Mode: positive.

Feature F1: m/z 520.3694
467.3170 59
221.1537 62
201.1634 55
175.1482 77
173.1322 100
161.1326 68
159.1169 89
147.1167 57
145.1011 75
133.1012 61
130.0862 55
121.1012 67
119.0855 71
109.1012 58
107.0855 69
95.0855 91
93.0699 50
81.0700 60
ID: By mass alone: 173.1322 C13H17+, 159.1169 C12H15+, 145.1011 C11H13+, 119.0855 C9H11+, 95.0855 C7H11+. RT = 4.0 min

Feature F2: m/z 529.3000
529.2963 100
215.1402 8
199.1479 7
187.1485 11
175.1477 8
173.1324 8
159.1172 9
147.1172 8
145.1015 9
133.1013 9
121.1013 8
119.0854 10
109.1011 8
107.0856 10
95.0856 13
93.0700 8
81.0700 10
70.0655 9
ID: By mass alone: 119.0854 C9H11+, 107.0856 C8H11+, 95.0856 C7H11+, 81.0700 C6H9+, 70.0655 C4H8N+. Often a marker: 70.0655 (proline immonium); isomers are possible. RT = 4.0 min

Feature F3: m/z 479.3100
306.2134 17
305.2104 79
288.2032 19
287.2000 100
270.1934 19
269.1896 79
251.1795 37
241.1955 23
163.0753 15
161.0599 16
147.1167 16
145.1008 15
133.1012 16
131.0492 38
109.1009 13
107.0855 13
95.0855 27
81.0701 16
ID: Tentative composition C26H43N2O6+. This ion alone may not settle the call. RT = 4.0 min

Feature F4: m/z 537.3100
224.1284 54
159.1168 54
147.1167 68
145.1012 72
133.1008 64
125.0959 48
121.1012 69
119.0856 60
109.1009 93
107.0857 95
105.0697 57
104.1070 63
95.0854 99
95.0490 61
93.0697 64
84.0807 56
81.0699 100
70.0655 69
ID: By mass alone: 145.1012 C11H13+, 109.1009 C8H13+, 107.0857 C8H11+, 95.0854 C7H11+, 81.0699 C6H9+. Ranked ion formulas (unconfirmed): C35H41N2O3+, score 0.17. RT = 4.0 min

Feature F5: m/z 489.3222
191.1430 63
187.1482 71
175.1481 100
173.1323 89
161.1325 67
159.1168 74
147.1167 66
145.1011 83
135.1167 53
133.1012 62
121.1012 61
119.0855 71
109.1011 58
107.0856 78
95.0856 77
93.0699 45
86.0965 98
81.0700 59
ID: By mass alone: 173.1323 C13H17+, 145.1011 C11H13+, 107.0856 C8H11+, 95.0856 C7H11+, 86.0965 C5H12N+. Often a marker: 86.0965 (leucine or isoleucine immonium); isomers are possible. RT = 4.1 min

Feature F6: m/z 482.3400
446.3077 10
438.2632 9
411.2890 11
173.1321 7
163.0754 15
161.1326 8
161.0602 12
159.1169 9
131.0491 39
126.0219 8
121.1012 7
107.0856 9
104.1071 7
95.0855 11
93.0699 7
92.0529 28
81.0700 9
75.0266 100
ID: By mass alone: 161.1326 C12H17+, 159.1169 C12H15+, 107.0856 C8H11+, 95.0855 C7H11+, 81.0700 C6H9+. RT = 4.1 min

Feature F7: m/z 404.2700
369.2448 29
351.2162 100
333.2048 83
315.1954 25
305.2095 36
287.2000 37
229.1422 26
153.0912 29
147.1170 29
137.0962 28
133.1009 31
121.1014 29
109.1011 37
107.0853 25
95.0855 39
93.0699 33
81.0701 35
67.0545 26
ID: By mass alone: 147.1170 C11H15+, 109.1011 C8H13+, 95.0855 C7H11+, 93.0699 C7H9+, 81.0701 C6H9+. RT = 4.1 min

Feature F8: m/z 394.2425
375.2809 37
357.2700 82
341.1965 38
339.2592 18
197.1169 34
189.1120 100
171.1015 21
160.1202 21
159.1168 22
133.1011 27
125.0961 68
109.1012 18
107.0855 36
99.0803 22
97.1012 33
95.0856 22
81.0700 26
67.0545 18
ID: Tentative composition C18H36NO8+. The call may need more than this one scan. RT = 4.1 min

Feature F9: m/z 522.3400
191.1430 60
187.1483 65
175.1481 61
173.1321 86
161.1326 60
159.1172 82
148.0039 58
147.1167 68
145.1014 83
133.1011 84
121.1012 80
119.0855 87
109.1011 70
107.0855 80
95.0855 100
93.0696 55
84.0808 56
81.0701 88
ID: Tentative composition C29H48NO7+. RT = 4.1 min

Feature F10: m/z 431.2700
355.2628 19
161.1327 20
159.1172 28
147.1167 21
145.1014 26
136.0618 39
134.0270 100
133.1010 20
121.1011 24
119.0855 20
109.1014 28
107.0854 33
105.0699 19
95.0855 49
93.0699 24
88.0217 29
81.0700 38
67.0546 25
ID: By mass alone: 159.1172 C12H15+, 109.1014 C8H13+, 107.0854 C8H11+, 95.0855 C7H11+, 81.0700 C6H9+. RT = 4.1 min

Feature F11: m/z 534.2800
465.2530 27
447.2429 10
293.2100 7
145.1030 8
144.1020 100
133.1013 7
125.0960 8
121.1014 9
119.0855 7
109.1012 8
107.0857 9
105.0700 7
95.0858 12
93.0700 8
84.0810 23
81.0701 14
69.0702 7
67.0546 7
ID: By mass alone: 109.1012 C8H13+, 107.0857 C8H11+, 95.0858 C7H11+, 84.0810 C5H10N+, 81.0701 C6H9+. Often a marker: 84.0810 (lysine or pipecolate immonium); isomers are possible. RT = 4.1 min

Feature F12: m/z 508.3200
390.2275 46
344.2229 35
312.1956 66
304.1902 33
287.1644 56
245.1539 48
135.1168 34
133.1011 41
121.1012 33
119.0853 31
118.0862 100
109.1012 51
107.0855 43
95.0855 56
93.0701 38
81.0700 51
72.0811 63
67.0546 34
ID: By mass alone: 118.0862 C5H12NO2+, 109.1012 C8H13+, 95.0855 C7H11+, 81.0700 C6H9+, 72.0811 C4H10N+. Ranked ion formulas (unconfirmed): C27H46N3O4S+, score 0.10. RT = 4.1 min

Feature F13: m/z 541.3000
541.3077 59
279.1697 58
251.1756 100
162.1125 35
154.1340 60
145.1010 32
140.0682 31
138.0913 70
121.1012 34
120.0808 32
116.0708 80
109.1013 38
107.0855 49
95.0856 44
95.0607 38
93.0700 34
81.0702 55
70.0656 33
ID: By mass alone: 116.0708 C5H10NO2+, 107.0855 C8H11+, 95.0856 C7H11+, 95.0607 C5H7N2+, 81.0702 C6H9+. RT = 4.1 min

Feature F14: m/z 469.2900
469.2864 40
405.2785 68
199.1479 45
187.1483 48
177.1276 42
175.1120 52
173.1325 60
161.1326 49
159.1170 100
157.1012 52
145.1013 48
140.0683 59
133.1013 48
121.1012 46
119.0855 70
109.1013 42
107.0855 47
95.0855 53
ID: Ion C27H42NaO5+, likely [M+Na]+ of C27H42O5; structure open. This ion alone may not settle the call. RT = 4.1 min

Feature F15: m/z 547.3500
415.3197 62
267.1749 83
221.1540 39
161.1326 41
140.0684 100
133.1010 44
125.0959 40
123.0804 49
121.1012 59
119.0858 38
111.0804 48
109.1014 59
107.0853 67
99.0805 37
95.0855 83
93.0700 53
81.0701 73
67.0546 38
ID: By mass alone: 109.1014 C8H13+, 107.0853 C8H11+, 95.0855 C7H11+, 93.0700 C7H9+, 81.0701 C6H9+. RT = 4.1 min

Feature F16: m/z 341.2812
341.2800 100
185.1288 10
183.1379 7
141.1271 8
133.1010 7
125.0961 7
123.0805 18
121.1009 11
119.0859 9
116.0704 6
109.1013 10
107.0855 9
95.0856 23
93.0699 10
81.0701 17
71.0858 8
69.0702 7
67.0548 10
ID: By mass alone: 109.1013 C8H13+, 95.0856 C7H11+, 93.0699 C7H9+, 81.0701 C6H9+, 67.0548 C5H7+. Ranked ion formulas (unconfirmed): C19H37N2O3+, score 0.22. RT = 4.1 min

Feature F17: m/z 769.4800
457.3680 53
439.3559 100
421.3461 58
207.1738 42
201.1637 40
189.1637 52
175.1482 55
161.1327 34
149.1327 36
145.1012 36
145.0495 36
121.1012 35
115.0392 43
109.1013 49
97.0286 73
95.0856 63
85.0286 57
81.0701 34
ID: By mass alone: 149.1327 C11H17+, 115.0392 C5H7O3+, 109.1013 C8H13+, 95.0856 C7H11+, 85.0286 C4H5O2+. RT = 4.1 min

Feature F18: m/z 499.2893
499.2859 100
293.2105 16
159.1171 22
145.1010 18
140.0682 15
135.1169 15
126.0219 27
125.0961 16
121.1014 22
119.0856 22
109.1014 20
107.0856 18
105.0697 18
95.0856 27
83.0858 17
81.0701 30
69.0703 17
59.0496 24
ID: By mass alone: 159.1171 C12H15+, 119.0856 C9H11+, 95.0856 C7H11+, 81.0701 C6H9+, 59.0496 C3H7O+. RT = 4.1 min

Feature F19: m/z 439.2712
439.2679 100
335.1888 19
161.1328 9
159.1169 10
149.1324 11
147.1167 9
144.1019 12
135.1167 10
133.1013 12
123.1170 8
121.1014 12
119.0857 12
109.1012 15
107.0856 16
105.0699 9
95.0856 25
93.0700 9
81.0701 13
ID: By mass alone: 119.0857 C9H11+, 109.1012 C8H13+, 107.0856 C8H11+, 95.0856 C7H11+, 81.0701 C6H9+. RT = 4.2 min

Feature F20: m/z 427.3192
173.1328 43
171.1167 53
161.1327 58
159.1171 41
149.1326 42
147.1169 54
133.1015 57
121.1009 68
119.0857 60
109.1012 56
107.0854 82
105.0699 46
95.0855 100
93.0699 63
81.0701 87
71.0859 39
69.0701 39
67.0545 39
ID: Tentative composition C28H43O3+. This scan alone may not settle the call. RT = 4.2 min

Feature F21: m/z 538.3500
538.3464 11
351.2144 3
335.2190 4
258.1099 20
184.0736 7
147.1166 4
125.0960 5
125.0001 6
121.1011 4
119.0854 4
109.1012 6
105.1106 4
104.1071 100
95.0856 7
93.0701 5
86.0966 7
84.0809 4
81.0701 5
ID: Tentatively the lipid LPC 18:1;O (C26H52NO8P, [M+H]+). RT = 4.2 min

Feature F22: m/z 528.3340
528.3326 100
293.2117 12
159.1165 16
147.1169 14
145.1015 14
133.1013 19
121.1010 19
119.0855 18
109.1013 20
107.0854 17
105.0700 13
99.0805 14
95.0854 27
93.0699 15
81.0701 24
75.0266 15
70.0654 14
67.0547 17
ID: By mass alone: 119.0855 C9H11+, 109.1013 C8H13+, 107.0854 C8H11+, 95.0854 C7H11+, 81.0701 C6H9+. Ranked ion formulas (unconfirmed): C28H50NO6S+, score 0.71; C31H46NO6+, score 0.20. The first would be C28H49NO6S as [M+H]+. RT = 4.2 min

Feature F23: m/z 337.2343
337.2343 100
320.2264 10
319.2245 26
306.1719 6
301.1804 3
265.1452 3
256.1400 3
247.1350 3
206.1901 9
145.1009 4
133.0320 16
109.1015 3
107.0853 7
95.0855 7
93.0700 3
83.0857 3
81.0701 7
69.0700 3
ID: Neutral losses: H2O to 319.2245. Tentative composition C18H34NaO4+. RT = 4.2 min

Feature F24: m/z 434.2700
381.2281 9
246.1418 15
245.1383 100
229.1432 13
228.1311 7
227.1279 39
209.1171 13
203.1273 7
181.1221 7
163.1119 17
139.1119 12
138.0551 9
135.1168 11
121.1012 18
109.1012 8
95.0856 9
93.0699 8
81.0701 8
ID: By mass alone: 135.1168 C10H15+, 109.1012 C8H13+, 95.0856 C7H11+, 93.0699 C7H9+, 81.0701 C6H9+. RT = 4.2 min

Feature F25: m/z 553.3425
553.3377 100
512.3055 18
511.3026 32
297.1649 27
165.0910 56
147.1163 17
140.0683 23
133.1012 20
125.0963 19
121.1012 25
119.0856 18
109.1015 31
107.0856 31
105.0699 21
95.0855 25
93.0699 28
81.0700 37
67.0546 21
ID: By mass alone: 109.1015 C8H13+, 107.0856 C8H11+, 95.0855 C7H11+, 93.0699 C7H9+, 81.0700 C6H9+. RT = 4.2 min

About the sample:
Organism: Mus musculus
Mass spectrometer: Q Exactive
Preparation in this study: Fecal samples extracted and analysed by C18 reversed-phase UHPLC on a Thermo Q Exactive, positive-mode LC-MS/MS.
This injection: treatment: control (no sleep disruption); latitude and longitude as deposited: 42.06 N, 87.67 W; strain: C57BL/6N; method: C18 RP UHPLC, Q Exactive, positive mode; medium: regular chow diet; material: feces; time: before sleep disruption
Dataset: ONR MouseStudy
MassIVE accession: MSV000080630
